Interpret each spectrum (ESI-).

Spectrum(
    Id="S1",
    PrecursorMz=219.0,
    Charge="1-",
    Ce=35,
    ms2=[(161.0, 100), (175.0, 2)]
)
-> The ion is C8H5Cl2O3-. A better scan would help confirm this. Observed at 52.2 min.

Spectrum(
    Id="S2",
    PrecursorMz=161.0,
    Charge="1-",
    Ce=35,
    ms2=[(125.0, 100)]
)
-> The ion is C6H3Cl2O-. Possibly formed in the source. Observed at 52.2 min.

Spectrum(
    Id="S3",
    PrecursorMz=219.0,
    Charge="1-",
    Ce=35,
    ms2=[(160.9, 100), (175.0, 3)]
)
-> The ion is C8H5Cl2O3-. A better scan would help confirm this. Observed at 52.2 min.

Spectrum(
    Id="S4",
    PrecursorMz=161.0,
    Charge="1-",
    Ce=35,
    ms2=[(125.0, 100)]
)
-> The ion is C6H3Cl2O-. Possibly formed in the source. Observed at 52.2 min.

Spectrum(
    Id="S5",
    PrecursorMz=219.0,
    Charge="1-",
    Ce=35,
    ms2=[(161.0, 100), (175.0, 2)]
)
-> The ion is C8H5Cl2O3-. Observed at 52.2 min.

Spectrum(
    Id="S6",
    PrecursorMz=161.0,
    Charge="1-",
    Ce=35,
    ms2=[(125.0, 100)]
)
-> The ion is C6H3Cl2O-. Possibly formed in the source. Observed at 52.2 min.

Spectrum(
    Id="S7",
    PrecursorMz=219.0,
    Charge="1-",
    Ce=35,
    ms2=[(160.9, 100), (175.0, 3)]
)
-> Ion formula probably C8H5Cl2O3-. Observed at 52.2 min.

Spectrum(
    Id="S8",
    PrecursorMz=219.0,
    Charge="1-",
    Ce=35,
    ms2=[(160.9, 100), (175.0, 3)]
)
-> Ion formula probably C8H5Cl2O3-. Observed at 52.3 min.

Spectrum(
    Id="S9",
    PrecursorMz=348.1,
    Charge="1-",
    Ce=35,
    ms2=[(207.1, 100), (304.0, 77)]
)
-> [M-H]- of C16H19N3O4S; a weak lead is Ampicillin, CC1(C)SC2C(NC(=O)C(N)c3ccccc3)C(=O)N2C1C(=O)O or something close to it. A better scan would help confirm this. (p = 0.56). Observed at 52.3 min.
Ranked candidates for C16H19N3O4S [M-H]-: Ampicillin, CC1(C)SC2C(NC(=O)C(N)c3ccccc3)C(=O)N2C1C(=O)O, p=0.56 | CC1(C)SC2CN(NC(=O)Cc3ccccc3)C(=O)N2C1C(=O)O, p=0.06 | Penicillin T, CC1(C)SC2C(NC(=O)Cc3ccc(N)cc3)C(=O)N2C1C(=O)O, p=0.06 | cephradine, CC1=C(C(=O)O)N2C(=O)C(NC(=O)C(N)C3=CCC=CC3)C2SC1, p=0.04 | other, p=0.28

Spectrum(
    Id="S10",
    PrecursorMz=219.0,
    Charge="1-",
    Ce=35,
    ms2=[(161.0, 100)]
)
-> Ion formula probably C8H5Cl2O3-. Observed at 52.3 min.

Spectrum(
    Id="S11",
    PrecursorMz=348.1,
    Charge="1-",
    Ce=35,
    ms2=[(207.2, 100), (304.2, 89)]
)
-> Ion formula probably C16H18N3O4S-. A better scan would help confirm this. Observed at 52.3 min.

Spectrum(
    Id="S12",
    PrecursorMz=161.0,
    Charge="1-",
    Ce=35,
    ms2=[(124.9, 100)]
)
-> Ion formula probably C6H3Cl2O-. Possibly formed in the source. Observed at 52.3 min.

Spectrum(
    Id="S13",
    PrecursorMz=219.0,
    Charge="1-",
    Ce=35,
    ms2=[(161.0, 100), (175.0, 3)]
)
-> The ion is C8H5Cl2O3-. Observed at 52.3 min.

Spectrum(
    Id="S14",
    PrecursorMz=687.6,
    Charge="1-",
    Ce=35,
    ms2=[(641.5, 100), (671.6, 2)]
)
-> Likely inorganic or metal-containing ion. A better scan would help confirm this. (p = 0.78). Observed at 52.3 min.

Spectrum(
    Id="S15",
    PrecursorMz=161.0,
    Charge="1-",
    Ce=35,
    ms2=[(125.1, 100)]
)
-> Ion formula probably C6H3Cl2O-. Possibly formed in the source. Observed at 52.4 min.

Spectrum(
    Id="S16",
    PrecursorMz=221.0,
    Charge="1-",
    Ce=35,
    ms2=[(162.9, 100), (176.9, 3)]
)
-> Ion formula probably C8H5Cl2O3-. The selected precursor is its M+2 isotope peak. Observed at 52.4 min.

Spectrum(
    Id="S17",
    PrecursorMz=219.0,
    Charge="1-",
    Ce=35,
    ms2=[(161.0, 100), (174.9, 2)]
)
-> Ion formula probably C8H5Cl2O3-. Observed at 52.4 min.

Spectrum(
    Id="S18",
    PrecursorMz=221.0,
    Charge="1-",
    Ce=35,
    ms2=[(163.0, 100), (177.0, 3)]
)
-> The ion is C8H5Cl2O3-. The selected precursor is its M+2 isotope peak. Observed at 52.4 min.

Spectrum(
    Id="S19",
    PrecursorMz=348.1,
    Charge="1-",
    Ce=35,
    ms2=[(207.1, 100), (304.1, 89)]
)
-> Ion formula probably C16H18N3O4S-. A better scan would help confirm this. Observed at 52.4 min.

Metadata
Listed for the study as a whole: Jatropha curcas, blank sample
MS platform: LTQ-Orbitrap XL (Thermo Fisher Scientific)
Run details: organism: Jatropha curcas; dev stage: stage 1 (female flower-buds); isolate: KDRI2022_SE15_JC0001; tissue: fruit
Dataset: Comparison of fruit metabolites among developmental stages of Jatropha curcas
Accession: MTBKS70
